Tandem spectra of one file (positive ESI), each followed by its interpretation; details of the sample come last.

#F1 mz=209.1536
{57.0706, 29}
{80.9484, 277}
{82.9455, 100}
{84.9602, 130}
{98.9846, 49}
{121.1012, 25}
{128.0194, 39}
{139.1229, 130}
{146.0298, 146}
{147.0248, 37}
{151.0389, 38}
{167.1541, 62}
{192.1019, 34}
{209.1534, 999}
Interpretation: Ion formula C13H21O2+; adduct and structure open. This scan alone may not settle the call. It comes off at 320 s.

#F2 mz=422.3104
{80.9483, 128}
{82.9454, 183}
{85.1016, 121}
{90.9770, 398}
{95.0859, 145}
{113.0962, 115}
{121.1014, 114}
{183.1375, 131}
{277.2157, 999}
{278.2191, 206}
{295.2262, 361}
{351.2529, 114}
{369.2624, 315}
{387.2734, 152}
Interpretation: A weak lead: MG 18:1;O3, C21H40O7, [M+NH4]+. (p = 0.51). It comes off at 230 s.
Peaks:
- m/z 387.2734 C21H39O6+ (H2O + NH3 lost)
- m/z 351.2529 C21H35O4+ (H9NO3 lost)
- m/z 295.2262 C18H31O3+
- m/z 277.2157 C18H29O2+
- m/z 183.1375 C11H19O2+
- m/z 121.1014 C9H13+
- m/z 113.0962 C7H13O+
- m/z 95.0859 C7H11+
- m/z 85.1016 C6H13+

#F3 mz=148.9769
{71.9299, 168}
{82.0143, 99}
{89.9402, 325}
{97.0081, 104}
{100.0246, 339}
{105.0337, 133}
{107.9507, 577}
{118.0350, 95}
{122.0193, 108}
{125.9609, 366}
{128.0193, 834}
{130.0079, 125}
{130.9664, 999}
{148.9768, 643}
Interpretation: Reads as inorganic or metal-containing ion. (p = 0.80). It comes off at 550 s.

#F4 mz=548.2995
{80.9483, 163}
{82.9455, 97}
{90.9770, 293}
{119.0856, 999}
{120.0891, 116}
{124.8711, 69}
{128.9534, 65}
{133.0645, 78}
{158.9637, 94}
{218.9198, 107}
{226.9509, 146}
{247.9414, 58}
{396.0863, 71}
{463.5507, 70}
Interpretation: Fragments with one fitting formula: 133.0645 C9H9O+, 119.0856 C9H11+. It comes off at 399 s.

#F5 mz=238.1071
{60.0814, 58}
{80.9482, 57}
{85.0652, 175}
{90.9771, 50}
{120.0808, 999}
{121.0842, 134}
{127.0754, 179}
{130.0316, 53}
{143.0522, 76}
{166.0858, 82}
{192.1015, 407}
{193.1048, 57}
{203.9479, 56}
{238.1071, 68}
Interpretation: [M+H]+ of C12H15NO4; best candidate, uncertain: N-lactoyl-phenylalanine, CC(O)C(=O)NC(Cc1ccccc1)C(=O)O. (p = 0.52). It comes off at 165 s.
Peaks:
- m/z 238.1071 C12H16NO4+ (precursor)
- m/z 192.1015 C11H14NO2+ (CH2O2 lost)
- m/z 166.0858 C9H12NO2+ (C3H4O2 lost)
- m/z 127.0754 C7H11O2+
- m/z 120.0808 C8H10N+
- m/z 85.0652 C5H9O+
- m/z 60.0814 C3H10N+
Possible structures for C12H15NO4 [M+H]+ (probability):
- N-lactoyl-phenylalanine, CC(O)C(=O)NC(Cc1ccccc1)C(=O)O: 0.52
- none of these: 0.48

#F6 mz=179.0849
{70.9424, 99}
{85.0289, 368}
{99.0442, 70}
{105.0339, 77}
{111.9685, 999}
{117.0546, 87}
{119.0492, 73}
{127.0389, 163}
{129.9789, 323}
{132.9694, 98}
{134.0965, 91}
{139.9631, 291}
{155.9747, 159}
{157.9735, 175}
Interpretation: Unknown. It comes off at 31 s.

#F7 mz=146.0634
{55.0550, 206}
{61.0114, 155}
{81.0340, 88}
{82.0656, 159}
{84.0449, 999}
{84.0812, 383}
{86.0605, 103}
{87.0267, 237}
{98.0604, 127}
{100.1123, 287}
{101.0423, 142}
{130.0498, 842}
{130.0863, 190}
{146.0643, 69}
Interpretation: Ion formula probably C6H12NOS+. (p = 0.70). It comes off at 26 s.
Peaks:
- m/z 146.0643 C6H12NOS+ (precursor)
- m/z 101.0423 C5H9S+ (CH3NO lost)
- m/z 98.0604 C5H8NO+ (CH4S lost)
- m/z 87.0267 C4H7S+ (C2H5NO lost)
- m/z 86.0605 C4H8NO+ (C2H4S lost)
- m/z 84.0812 C5H10N+ (CH2OS lost)
- m/z 84.0449 C4H6NO+ (C2H6S lost)
- m/z 82.0656 C5H8N+ (CH4OS lost)
- m/z 81.0340 C5H5O+ (CH7NS lost)
- m/z 61.0114 C2H5S+ (C4H7NO lost)
- m/z 55.0550 C4H7+ (C2H5NOS lost)
Possible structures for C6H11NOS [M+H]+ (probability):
- 5-methylsulfinylpentyl nitrile, C[S+]([O-])CCCCC#N: 0.13
- none of these: 0.87

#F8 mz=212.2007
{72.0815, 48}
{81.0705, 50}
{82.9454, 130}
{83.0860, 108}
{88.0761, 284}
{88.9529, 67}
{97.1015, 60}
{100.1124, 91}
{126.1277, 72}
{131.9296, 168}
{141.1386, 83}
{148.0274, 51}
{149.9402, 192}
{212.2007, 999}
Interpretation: Ion C13H26NO+, likely [M+H]+ of C13H25NO; structure open. It comes off at 271 s.

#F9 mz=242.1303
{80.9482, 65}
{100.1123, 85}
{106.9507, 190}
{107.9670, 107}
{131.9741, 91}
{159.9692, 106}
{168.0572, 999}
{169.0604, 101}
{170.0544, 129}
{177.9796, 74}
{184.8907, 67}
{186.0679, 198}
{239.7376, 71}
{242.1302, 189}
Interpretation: [M+H]+ of C13H20ClNO; best candidate, uncertain: threo-Dihydrobupropion, CC(NC(C)(C)C)C(O)c1cccc(Cl)c1. (p = 0.63). It comes off at 183 s.
Peaks:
- m/z 242.1302 C13H21ClNO+ (precursor)
- m/z 186.0679 C9H13ClNO+ (C4H8 lost)
- m/z 168.0572 C9H11ClN+ (C4H10O lost)
- m/z 100.1123 C6H14N+
Possible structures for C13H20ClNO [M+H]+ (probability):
- threo-Dihydrobupropion, CC(NC(C)(C)C)C(O)c1cccc(Cl)c1: 0.63
- 2-[tert-butyl(methyl)amino]-1-(2-chlorophenyl)ethanol, CN(CC(O)c1ccccc1Cl)C(C)(C)C (in silico): 0.03
- none of these: 0.34

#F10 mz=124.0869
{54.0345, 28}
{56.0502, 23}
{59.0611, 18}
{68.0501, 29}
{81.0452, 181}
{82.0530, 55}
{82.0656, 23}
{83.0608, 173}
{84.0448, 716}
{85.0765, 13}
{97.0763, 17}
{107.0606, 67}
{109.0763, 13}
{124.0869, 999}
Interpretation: Ion formula C6H10N3+; adduct and structure open. It comes off at 493 s.

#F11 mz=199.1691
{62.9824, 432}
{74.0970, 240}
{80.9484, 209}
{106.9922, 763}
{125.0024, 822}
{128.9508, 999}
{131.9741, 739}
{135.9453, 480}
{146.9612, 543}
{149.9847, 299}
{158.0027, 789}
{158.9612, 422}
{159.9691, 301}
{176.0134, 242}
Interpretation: Ion C12H23O2+, likely [M+H]+ of C12H22O2; structure open. Much of the strong signal is not assigned to this ion. It comes off at 192 s.

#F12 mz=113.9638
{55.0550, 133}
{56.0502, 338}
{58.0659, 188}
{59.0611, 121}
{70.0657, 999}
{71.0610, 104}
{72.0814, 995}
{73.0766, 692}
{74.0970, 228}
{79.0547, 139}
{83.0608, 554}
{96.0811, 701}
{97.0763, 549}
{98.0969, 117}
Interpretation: No annotation. It comes off at 442 s.

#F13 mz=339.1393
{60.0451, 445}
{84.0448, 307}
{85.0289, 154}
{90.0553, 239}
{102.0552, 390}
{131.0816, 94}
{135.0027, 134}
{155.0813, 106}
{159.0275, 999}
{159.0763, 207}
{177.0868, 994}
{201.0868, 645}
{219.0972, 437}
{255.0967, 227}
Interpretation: Ion C12H23N2O9+, likely [M+H]+ of C12H22N2O9; structure open. (p = 0.99). It comes off at 20 s.
Peaks:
- m/z 255.0967 C11H15N2O5+ (CH8O4 lost)
- m/z 219.0972 C8H15N2O5+
- m/z 201.0868 C8H13N2O4+
- m/z 177.0868 C6H13N2O4+
- m/z 159.0763 C6H11N2O3+
- m/z 155.0813 C7H11N2O2+
- m/z 135.0027 C2H3N2O5+
- m/z 131.0816 C5H11N2O2+
- m/z 102.0552 C4H8NO2+
- m/z 90.0553 C3H8NO2+
- m/z 85.0289 C4H5O2+
- m/z 84.0448 C4H6NO+
- m/z 60.0451 C2H6NO+

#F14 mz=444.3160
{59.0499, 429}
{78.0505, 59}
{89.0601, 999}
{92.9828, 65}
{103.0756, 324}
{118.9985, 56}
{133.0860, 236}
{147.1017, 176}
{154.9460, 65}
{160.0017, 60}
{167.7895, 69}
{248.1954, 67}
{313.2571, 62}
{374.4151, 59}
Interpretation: Ion formula probably C20H46NO9+. The call may need more than this one scan. (p = 0.64). It comes off at 184 s.
Peaks:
- m/z 147.1017 C7H15O3+
- m/z 133.0860 C6H13O3+
- m/z 118.9985 C3H3O5+
- m/z 103.0756 C5H11O2+
- m/z 92.9828 CHO5+
- m/z 89.0601 C4H9O2+
- m/z 59.0499 C3H7O+
Possible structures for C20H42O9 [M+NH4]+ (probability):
- CCCOCCOCCOCCOCCOCCOCCOCCOCCOC: 0.07
- COCCOCCOCCOCCOCCOCCOCCOCCOC(C)C: 0.04
- none of these: 0.89

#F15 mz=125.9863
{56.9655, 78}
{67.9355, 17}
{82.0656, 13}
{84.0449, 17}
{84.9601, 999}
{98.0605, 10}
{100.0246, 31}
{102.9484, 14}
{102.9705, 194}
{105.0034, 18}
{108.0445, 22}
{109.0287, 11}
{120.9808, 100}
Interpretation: Reads as calcium adduct ion (CaC3H4NO2+). (p = 0.65). It comes off at 546 s.

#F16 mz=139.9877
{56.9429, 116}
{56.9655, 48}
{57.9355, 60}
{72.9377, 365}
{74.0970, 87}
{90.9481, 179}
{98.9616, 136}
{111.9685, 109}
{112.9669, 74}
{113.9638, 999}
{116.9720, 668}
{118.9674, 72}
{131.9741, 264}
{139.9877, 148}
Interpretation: Reads as inorganic or metal-containing ion. (p = 0.80). It comes off at 504 s.

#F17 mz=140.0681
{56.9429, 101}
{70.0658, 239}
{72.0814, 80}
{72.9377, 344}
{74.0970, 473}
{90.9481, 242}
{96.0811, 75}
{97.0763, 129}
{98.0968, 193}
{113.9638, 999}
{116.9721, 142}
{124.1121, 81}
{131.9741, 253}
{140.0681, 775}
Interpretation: Unassigned. It comes off at 210 s.

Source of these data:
Organism: Homo sapiens
Instrument: Q Exactive
Study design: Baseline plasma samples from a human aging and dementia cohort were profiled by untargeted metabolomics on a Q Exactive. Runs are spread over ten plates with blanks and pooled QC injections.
Material: blood plasma
Title: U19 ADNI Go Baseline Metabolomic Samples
